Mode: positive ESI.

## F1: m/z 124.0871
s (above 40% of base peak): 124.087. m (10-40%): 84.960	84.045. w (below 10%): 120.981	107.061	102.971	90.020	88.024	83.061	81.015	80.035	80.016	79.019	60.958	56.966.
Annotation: The ion is C6H10N3+. A better scan would help confirm this. Eluted at 327 s.

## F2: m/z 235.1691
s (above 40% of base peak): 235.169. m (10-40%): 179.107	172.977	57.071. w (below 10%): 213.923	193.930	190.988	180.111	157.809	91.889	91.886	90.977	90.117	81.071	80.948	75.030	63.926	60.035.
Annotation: [M+H]+ of C15H22O2, probably 3,5-Ditert-butyl-4-hydroxybenzaldehyde, CC(C)(C)c1cc(C=O)cc(C(C)(C)C)c1O. Eluted at 327 s.

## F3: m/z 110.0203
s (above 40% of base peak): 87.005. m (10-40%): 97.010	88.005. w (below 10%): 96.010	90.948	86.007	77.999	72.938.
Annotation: Probably not a sample metabolite as such: magnesium adduct ion, MgC2H4N3O+. A better scan would help confirm this. Eluted at 324 s.

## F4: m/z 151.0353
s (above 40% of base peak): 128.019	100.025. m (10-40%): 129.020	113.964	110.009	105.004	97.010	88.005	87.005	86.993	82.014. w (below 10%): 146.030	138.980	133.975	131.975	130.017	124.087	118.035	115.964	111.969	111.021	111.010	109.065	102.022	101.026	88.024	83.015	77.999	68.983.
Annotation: Probably not a sample metabolite as such: magnesium adduct ion, MgC5H7N2O2+. Eluted at 323 s.

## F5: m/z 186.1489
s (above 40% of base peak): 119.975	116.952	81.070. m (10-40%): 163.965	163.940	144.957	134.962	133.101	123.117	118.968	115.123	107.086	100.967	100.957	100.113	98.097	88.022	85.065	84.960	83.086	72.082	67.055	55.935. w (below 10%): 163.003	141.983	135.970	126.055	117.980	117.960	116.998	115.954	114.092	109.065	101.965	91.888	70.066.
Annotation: The ion is C10H20NO2+. Much of the strong signal is not assigned to this ion. Eluted at 321 s.

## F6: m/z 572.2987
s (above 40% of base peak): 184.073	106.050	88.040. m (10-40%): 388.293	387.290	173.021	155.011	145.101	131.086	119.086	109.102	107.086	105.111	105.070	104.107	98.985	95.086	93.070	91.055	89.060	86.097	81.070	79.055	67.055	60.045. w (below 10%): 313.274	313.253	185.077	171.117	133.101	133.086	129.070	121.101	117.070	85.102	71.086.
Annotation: A weak lead: LPS 22:5, C28H46NO9P, [M+H]+. Eluted at 321 s.
Annotated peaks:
- 387.290 C25H39O3+ (loss of C3H8NO6P)
- 313.274 C19H37O3+
- 313.253 C22H33O+
- 184.073 C5H15NO4P+
- 173.021 C3H10O6P+
- 171.117 C13H15+
- 155.011 C3H8O5P+
- 145.101 C11H13+
- 133.101 C10H13+
- 133.086 C6H13O3+
- 131.086 C10H11+
- 129.070 C10H9+
- 121.101 C9H13+
- 119.086 C9H11+
- 117.070 C9H9+
- 109.102 C8H13+
- 107.086 C8H11+
- 106.050 C3H8NO3+
- 105.070 C8H9+
- 104.107 C5H14NO+
- 98.985 H4O4P+
- 95.086 C7H11+
- 93.070 C7H9+
- 91.055 C7H7+
- 89.060 C4H9O2+
- 88.040 C3H6NO2+
- 86.097 C5H12N+
- 85.102 C6H13+
- 81.070 C6H9+
- 79.055 C6H7+
- 71.086 C5H11+
- 67.055 C5H7+
- 60.045 C2H6NO+

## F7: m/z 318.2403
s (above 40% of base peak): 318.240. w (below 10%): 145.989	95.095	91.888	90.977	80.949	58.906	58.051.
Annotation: The ion is C18H33NNaO2+. This ion alone may not settle the call. Eluted at 331 s.

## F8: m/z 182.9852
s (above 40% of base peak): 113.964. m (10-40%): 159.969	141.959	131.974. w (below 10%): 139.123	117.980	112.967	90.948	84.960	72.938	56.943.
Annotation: Reads as inorganic or metal-containing ion. Eluted at 318 s.

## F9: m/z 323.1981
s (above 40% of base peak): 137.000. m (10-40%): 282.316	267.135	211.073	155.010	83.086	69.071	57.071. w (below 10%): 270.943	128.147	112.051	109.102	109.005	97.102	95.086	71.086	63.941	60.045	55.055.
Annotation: [M+H]+ of C15H31O5P; best candidate, uncertain: butyl 3-dibutoxyphosphorylpropanoate, CCCCOC(=O)CCP(=O)(OCCCC)OCCCC. Eluted at 321 s.
Annotated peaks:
- 211.073 C7H16O5P+ (loss of C8H16)
- 155.010 C3H8O5P+ (loss of C12H24)
- 137.000 C3H6O4P+ (loss of C12H26O)
- 109.102 C8H13+
- 109.005 C2H6O3P+
- 97.102 C7H13+
- 95.086 C7H11+
- 83.086 C6H11+
- 71.086 C5H11+
- 69.071 C5H9+
- 57.071 C4H9+
- 55.055 C4H7+
Structure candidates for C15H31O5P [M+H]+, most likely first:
- butyl 3-dibutoxyphosphorylpropanoate, CCCCOC(=O)CCP(=O)(OCCCC)OCCCC (67%)
- not listed (33%)

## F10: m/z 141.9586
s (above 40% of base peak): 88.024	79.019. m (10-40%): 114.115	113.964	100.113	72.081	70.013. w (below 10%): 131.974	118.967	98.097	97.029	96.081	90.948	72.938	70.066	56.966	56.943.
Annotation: Probably not a sample metabolite as such: iron adduct ion, FeC3H4NO2+. A better scan would help confirm this. Eluted at 333 s.

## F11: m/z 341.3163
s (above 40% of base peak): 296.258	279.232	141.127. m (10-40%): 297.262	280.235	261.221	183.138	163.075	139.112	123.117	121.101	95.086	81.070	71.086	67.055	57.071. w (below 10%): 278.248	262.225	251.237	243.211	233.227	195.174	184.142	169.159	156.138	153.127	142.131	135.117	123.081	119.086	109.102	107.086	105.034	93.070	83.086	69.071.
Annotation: Ion formula probably C20H41N2O2+. A better scan would help confirm this. Eluted at 322 s.
Annotated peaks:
- 296.258 C18H34NO2+ (loss of C2H7N)
- 251.237 C17H31O+ (loss of C3H10N2O)
- 183.138 C11H19O2+ (loss of C9H22N2)
- 169.159 C11H21O+ (loss of C9H20N2O)
- 156.138 C9H18NO+ (loss of C11H23NO)
- 153.127 C10H17O+ (loss of C10H24N2O)
- 141.127 C9H17O+
- 139.112 C9H15O+
- 135.117 C10H15+
- 123.117 C9H15+
- 123.081 C8H11O+
- 121.101 C9H13+
- 109.102 C8H13+
- 105.034 C7H5O+
- 95.086 C7H11+
- 93.070 C7H9+
- 83.086 C6H11+
- 81.070 C6H9+
- 71.086 C5H11+
- 69.071 C5H9+
- 67.055 C5H7+
- 57.071 C4H9+
Structure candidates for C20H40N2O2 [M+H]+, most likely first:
- CC(C)CCC(CC(=O)NCCCN(C)C)C1CCOC(C)(C)C1 (20%)
- not listed (80%)

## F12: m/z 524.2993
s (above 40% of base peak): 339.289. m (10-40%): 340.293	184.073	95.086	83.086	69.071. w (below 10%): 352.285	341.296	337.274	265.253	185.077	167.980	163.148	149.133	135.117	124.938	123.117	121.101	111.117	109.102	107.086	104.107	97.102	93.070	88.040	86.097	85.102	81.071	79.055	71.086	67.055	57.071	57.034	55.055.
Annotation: C24H47NO9P+; most likely C24H46NO9P as [M+H]+. No structure assigned. Likely class: Glycerophospholipids. Eluted at 317 s.
Annotated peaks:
- 339.289 C21H39O3+ (loss of C3H8NO6P)
- 184.073 C5H15NO4P+
- 135.117 C10H15+
- 121.101 C9H13+
- 109.102 C8H13+
- 97.102 C7H13+
- 95.086 C7H11+
- 88.040 C3H6NO2+
- 86.097 C5H12N+
- 83.086 C6H11+
- 81.071 C6H9+
- 69.071 C5H9+
- 67.055 C5H7+
- 57.071 C4H9+
- 57.034 C3H5O+
- 55.055 C4H7+

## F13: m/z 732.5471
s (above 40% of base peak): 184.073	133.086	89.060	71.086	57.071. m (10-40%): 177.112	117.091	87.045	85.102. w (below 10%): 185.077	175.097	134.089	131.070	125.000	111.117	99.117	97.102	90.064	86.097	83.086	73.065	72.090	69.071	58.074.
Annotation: By mass alone: 133.086 C6H13O3+, 117.091 C6H13O2+, 97.102 C7H13+, 89.060 C4H9O2+, 87.045 C4H7O2+, 86.097 C5H12N+, 85.102 C6H13+, 73.065 C4H9O+. Possible markers: 133.086 (polyethylene glycol unit), 89.060 (polyethylene glycol unit). No formula scored well. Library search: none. Eluted at 335 s.

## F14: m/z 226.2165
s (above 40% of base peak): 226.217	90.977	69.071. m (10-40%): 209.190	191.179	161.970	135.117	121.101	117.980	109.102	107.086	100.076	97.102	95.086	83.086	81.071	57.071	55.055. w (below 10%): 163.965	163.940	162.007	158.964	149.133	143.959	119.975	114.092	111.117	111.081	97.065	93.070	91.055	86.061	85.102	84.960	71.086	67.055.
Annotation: The ion is C14H28NO+. Eluted at 322 s.
Annotated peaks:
- 226.217 C14H28NO+ precursor
- 209.190 C14H25O+ (loss of NH3)
- 191.179 C14H23+ (loss of H2O + NH3)
- 149.133 C11H17+ (loss of C3H11NO)
- 121.101 C9H13+ (loss of C5H15NO)
- 114.092 C6H12NO+ (loss of C8H16)
- 111.117 C8H15+ (loss of C6H13NO)
- 111.081 C7H11O+ (loss of C7H17N)
- 109.102 C8H13+ (loss of C6H15NO)
- 107.086 C8H11+ (loss of C6H17NO)
- 100.076 C5H10NO+ (loss of C9H18)
- 97.102 C7H13+ (loss of C7H15NO)
- 97.065 C6H9O+ (loss of C8H19N)
- 95.086 C7H11+ (loss of C7H17NO)
- 93.070 C7H9+ (loss of C7H19NO)
- 91.055 C7H7+ (loss of C7H21NO)
- 86.061 C4H8NO+ (loss of C10H20)
- 85.102 C6H13+ (loss of C8H15NO)
- 83.086 C6H11+ (loss of C8H17NO)
- 81.071 C6H9+ (loss of C8H19NO)
- 71.086 C5H11+ (loss of C9H17NO)
- 69.071 C5H9+ (loss of C9H19NO)
- 67.055 C5H7+ (loss of C9H21NO)
- 57.071 C4H9+ (loss of C10H19NO)
- 55.055 C4H7+ (loss of C10H21NO)

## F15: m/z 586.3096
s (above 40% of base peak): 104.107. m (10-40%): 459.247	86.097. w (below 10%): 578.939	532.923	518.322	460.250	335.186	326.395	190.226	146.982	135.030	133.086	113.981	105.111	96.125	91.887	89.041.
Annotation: By mass alone: 133.086 C6H13O3+, 104.107 C5H14NO+, 86.097 C5H12N+. Possible markers: 104.107 (choline). No formula scored well. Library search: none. Eluted at 318 s.

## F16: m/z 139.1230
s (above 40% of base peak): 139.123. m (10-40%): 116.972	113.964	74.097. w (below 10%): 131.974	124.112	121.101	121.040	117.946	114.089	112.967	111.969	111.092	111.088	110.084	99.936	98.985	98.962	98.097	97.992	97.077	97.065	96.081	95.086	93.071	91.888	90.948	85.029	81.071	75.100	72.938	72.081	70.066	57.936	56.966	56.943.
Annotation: Ion formula probably C8H15N2+. This spectrum alone may not be enough to confirm it. Eluted at 334 s.
Annotated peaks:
- 139.123 C8H15N2+ precursor
- 111.092 C6H11N2+ (loss of C2H4)
- 98.097 C6H12N+ (loss of C2H3N)
- 97.077 C5H9N2+ (loss of C3H6)
- 96.081 C6H10N+ (loss of C2H5N)
- 81.071 C6H9+ (loss of C2H6N2)
- 74.097 C4H12N+ (loss of C4H3N)
- 72.081 C4H10N+ (loss of C4H5N)
- 70.066 C4H8N+ (loss of C4H7N)
Structure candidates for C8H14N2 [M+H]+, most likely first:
- 5-methyl-6-propyl-2,3-dihydropyrazine, CCCC1=NCCN=C1C (17%)
- not listed (83%)

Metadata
Species: Homo sapiens
Mass spectrometer: Q Exactive
Study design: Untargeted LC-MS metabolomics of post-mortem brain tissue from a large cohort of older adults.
Material: brain tissue
Project: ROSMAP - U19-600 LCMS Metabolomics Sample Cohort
Tags: brain
